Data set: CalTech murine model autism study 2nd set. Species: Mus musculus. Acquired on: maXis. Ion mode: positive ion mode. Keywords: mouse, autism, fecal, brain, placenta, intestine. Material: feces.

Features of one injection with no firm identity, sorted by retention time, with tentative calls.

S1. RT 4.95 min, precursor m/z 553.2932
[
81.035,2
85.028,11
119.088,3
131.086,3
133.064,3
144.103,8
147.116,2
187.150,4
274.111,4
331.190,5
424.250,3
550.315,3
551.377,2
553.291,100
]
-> Mass differences fit C5H7NO3 to 424.250. By mass alone: 147.116 C11H15+, 131.086 C10H11+, 85.028 C4H5O2+.

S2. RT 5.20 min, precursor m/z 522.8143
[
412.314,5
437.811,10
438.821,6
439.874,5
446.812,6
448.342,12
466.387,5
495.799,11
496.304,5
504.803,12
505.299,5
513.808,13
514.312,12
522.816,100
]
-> Mass differences fit H2O to 504.803, HCN to 495.799.

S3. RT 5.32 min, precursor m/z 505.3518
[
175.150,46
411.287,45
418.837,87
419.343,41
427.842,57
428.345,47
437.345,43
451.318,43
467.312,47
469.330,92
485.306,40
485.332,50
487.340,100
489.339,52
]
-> Ion formula C30H49O6+; adduct and structure open.

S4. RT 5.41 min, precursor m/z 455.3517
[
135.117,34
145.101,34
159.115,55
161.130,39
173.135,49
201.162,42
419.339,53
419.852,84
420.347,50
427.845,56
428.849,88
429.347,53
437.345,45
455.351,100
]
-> Ion formula C30H47O3+; adduct and structure open. Some main peaks are unassigned, so the spectrum may be mixed.

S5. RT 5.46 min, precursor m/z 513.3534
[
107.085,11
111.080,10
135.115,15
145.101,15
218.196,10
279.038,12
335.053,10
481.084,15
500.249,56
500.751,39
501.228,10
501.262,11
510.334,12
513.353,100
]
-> Tentative composition C30H50NaO5+. This ion alone may not settle the call.

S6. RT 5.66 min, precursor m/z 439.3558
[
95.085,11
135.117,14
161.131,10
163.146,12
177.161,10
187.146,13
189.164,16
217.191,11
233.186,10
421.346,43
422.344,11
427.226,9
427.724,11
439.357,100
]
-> Tentative composition C30H47O2+.

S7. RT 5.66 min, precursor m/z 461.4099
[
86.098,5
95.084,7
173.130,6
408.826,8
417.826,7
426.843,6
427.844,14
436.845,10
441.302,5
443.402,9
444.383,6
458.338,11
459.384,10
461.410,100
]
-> Mass differences fit NH3 to 444.383.

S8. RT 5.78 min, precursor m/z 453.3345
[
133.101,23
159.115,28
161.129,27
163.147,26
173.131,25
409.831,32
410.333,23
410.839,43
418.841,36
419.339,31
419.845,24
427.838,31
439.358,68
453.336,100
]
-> Tentative composition C30H45O3+. A better scan would help confirm this.

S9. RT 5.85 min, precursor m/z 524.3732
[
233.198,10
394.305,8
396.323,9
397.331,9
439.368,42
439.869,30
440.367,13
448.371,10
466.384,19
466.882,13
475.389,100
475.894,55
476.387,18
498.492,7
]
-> Tentative composition C31H51NNaO4+. This ion alone may not settle the call. Some main peaks are unassigned, so the spectrum may be mixed.

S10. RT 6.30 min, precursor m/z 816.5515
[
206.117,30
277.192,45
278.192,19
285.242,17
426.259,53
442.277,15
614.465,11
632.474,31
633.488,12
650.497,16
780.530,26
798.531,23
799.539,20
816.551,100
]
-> Mass differences fit 2 H2O to 780.530.

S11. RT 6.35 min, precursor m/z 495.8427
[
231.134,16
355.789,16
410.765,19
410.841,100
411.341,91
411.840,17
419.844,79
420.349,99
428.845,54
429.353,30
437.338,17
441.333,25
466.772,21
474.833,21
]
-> No annotation.

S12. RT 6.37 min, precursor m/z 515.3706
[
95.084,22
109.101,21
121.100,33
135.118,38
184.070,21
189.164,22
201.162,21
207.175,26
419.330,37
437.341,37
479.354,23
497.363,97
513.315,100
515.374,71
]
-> Tentative composition C32H51O5+. A better scan would help confirm this. (p = 0.88).
Annotated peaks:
- m/z 515.374 precursor
- m/z 497.363 C32H49O4+
- m/z 437.341 C30H45O2+
- m/z 419.330 C30H43O+
- m/z 207.175 C14H23O+
- m/z 201.162 C15H21+
- m/z 189.164 C14H21+
- m/z 121.100 C9H13+
- m/z 109.101 C8H13+
- m/z 95.084 C7H11+

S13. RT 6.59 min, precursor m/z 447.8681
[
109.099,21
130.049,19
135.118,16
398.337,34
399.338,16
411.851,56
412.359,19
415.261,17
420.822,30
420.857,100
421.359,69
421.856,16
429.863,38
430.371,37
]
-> Mass differences fit HCN to 420.857. By mass alone: 130.049 C5H8NO3+.

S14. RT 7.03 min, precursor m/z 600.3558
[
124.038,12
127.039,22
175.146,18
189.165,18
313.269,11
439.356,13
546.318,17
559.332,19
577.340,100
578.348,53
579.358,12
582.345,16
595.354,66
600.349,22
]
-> Mass differences fit H2O to 582.345, 3 H2O to 546.318. By mass alone: 127.039 C6H7O3+.

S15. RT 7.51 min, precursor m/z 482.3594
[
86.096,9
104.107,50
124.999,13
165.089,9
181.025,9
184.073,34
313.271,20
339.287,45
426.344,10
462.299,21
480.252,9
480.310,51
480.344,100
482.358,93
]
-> Ion formula C24H53NO6P+; adduct and structure open.

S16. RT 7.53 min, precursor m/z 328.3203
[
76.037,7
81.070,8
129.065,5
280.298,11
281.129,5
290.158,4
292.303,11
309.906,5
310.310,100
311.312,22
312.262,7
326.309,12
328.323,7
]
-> Ion C20H42NO2+, likely [M+H]+ of C20H41NO2; structure open. (p = 0.83).
Ranked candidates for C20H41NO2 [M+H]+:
- N,N-Dimethylsphingosine, CCCCCCCCCCCCCC=CC(O)C(CO)N(C)C (0.06)
- 2-(methylamino)nonadec-4-ene-1,3-diol, CCCCCCCCCCCCCCC=CC(O)C(CO)NC (0.04)
- not listed (0.90)
Annotated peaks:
- m/z 328.323 precursor
- m/z 310.310 C20H40NO+
- m/z 280.298 C19H38N+
- m/z 81.070 C6H9+

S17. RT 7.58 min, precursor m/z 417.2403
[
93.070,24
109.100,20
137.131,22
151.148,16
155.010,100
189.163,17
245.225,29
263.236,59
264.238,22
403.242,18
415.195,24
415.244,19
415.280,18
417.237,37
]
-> Tentative composition C21H38O6P+. Some main peaks are unassigned, so the spectrum may be mixed.

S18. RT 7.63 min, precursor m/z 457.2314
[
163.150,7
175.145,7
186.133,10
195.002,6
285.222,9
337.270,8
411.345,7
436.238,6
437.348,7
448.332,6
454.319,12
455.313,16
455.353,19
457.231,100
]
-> Tentative composition C21H39NaO7P+. This ion alone may not settle the call.

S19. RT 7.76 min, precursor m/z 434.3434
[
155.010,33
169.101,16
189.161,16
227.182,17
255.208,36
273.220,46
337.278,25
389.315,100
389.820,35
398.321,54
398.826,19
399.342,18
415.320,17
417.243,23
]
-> Mass differences fit 2 H2O to 398.321. By mass alone: 169.101 C13H13+.

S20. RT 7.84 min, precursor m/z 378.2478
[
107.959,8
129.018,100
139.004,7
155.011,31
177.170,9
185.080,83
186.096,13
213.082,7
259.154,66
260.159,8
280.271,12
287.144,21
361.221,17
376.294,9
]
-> Tentatively Tributyl citrate, CCCCOC(=O)CC(O)(CC(=O)OCCCC)C(=O)OCCCC (C18H32O7, [M+NH4]+). Class: Carboxylic acids and derivatives. (p = 0.58).
Ranked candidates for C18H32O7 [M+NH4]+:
- Tributyl citrate, CCCCOC(=O)CC(O)(CC(=O)OCCCC)C(=O)OCCCC (0.58)
- tris(2-methylpropyl) 2-hydroxypropane-1,2,3-tricarboxylate, CC(C)COC(=O)CC(O)(CC(=O)OCC(C)C)C(=O)OCC(C)C (0.05)
- 5-hexoxy-3-hexoxycarbonyl-3-hydroxy-5-oxopentanoic acid, CCCCCCOC(=O)CC(O)(CC(=O)O)C(=O)OCCCCCC (0.03)
- not listed (0.34)
Annotated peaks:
- m/z 361.221 C18H33O7+
- m/z 259.154 C13H23O5+
- m/z 185.080 C9H13O4+
- m/z 129.018 C5H5O4+

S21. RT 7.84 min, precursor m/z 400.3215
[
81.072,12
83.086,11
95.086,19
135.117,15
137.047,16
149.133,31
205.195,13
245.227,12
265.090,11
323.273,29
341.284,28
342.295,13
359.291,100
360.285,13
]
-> Tentative composition C26H42NO2+. (p = 0.73).
Annotated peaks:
- m/z 359.291 C24H39O2+
- m/z 341.284 C24H37O+
- m/z 323.273 C24H35+
- m/z 245.227 C18H29+
- m/z 205.195 C15H25+
- m/z 149.133 C11H17+
- m/z 137.047 C7H7NO2+•
- m/z 135.117 C10H15+
- m/z 95.086 C7H11+
- m/z 83.086 C6H11+

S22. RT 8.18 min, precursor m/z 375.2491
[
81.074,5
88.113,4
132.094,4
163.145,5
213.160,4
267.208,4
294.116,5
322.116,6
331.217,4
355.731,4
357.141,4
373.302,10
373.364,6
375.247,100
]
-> Tentative composition C21H36NaO4+. This ion alone may not settle the call.

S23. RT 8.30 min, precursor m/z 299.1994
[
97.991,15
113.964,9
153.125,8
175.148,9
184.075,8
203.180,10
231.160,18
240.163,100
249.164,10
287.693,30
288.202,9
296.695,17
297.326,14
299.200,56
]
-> Tentative composition C20H27O2+. A better scan would help confirm this. Some main peaks are unassigned, so the spectrum may be mixed.

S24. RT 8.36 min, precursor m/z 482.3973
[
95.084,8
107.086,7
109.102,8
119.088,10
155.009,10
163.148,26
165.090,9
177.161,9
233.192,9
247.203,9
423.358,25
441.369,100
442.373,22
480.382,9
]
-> By mass alone: 163.148 C12H19+, 109.102 C8H13+.

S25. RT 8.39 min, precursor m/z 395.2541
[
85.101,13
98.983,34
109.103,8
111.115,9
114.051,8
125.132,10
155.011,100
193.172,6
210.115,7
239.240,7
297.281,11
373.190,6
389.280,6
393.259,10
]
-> Ion formula C19H40O6P+; adduct and structure open. A better scan would help confirm this.

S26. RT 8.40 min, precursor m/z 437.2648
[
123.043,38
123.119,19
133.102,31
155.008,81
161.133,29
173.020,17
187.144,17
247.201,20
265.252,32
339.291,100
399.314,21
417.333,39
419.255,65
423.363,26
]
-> Tentative composition C21H42O7P+.

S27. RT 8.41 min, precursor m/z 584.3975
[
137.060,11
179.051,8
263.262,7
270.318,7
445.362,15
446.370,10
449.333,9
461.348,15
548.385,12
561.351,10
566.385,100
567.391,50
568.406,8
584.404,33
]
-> Mass differences fit H2O to 566.385.

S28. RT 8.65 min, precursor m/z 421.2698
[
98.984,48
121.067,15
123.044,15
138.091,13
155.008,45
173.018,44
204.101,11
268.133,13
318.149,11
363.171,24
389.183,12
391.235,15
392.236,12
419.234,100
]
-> Unassigned.

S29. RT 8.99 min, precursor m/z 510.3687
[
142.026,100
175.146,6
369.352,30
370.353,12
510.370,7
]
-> [M+H]+ of C29H52NO4P; probably CC(C)CCCC(C)C1CCC2C3CC=C4CC(OP(=O)(O)OCCN)CCC4(C)C3CCC12C or a near isomer. Class: Steroids and steroid derivatives. (p = 0.75).
Ranked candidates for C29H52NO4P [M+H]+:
- CC(C)CCCC(C)C1CCC2C3CC=C4CC(OP(=O)(O)OCCN)CCC4(C)C3CCC12C (0.35)
- not listed (0.65)
Annotated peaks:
- m/z 510.370 precursor
- m/z 369.352 C27H45+
- m/z 142.026 C2H9NO4P+
